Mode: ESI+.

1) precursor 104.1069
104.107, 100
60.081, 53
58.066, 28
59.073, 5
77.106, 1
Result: [M]+ of C5H14NO; best candidate, uncertain: Choline, C[N+](C)(C)CCO. Likely class: Organonitrogen compounds. Confidence 0.67. Observed at 1434 s. CE 53.
Chance of each structure for C5H14NO [M]+: Choline, C[N+](C)(C)CCO 0.67 | something else 0.33
Annotated peaks: 58.066 C3H8N+ loss of C2H6O | 60.081 C3H10N+ loss of C2H4O | 104.107 C5H14NO+ precursor

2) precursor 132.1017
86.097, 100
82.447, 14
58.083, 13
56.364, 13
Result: Likely formula C6H13NO2 ([M+H]+, ion C6H14NO2+). Likely class: Carboxylic acids and derivatives. A better scan would help confirm this. Confidence 0.71. Observed at 1434 s. CE 53.
Chance of each structure for C6H13NO2 [M+H]+: Isoleucine, CCC(C)C(N)C(=O)O 0.30 | Leucine, CC(C)CC(N)C(=O)O 0.14 | Norleucine, CCCCC(N)C(=O)O 0.04 | something else 0.52
Annotated peaks: 86.097 C5H12N+ loss of CH2O2

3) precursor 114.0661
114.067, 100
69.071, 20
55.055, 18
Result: Likely formula C4H7N3O ([M+H]+, ion C4H8N3O+). The spectrum may be mixed. Observed at 1434 s. CE 53.

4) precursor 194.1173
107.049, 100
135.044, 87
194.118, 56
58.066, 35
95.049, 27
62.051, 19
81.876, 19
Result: Precursor loses C3H9N to 135.044. Observed at 1434 s. CE 53.

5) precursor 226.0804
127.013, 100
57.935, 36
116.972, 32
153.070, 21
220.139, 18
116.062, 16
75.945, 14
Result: Composition C12H15ClNO+; not identified further. The selected precursor is its M+2 isotope peak. Observed at 1435 s. CE 53.

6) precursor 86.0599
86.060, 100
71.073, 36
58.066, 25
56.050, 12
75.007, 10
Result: Likely formula C4H7NO ([M+H]+, ion C4H8NO+). The spectrum may be mixed. Observed at 1435 s. CE 53.

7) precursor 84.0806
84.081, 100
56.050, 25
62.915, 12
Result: Likely formula C5H9N ([M+H]+, ion C5H10N+). A better scan would help confirm this. Confidence 0.75. The spectrum may be mixed. Observed at 1437 s. CE 53.
Chance of each structure for C5H9N [M+H]+: Pentanenitrile, CCCCC#N 0.29 | 2-Methylbutyronitrile, CCC(C)C#N 0.06 | 1-methyl-1-azaspiro[2.2]pentane, CN1CC12CC2 0.03 | something else 0.62
Annotated peaks: 56.050 C3H6N+ loss of C2H4 | 84.081 C5H10N+ precursor

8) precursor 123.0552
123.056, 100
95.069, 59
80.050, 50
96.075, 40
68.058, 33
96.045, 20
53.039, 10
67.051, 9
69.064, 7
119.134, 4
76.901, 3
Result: Composition C6H7N2O+; not identified further. The spectrum may be mixed. Observed at 1437 s. CE 53.

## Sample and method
Source: Rattus norvegicus
MS platform: Thermo Q Exactive Orbitrap
Treatment: vehicle (saline)
Material: serum
Time: 3 weeks treatment
Health: control (group housed)
This injection: group: Control; chromatography: HILIC; SeQuant ZIC-HILIC (150 x 2.1mm,5um)
Title: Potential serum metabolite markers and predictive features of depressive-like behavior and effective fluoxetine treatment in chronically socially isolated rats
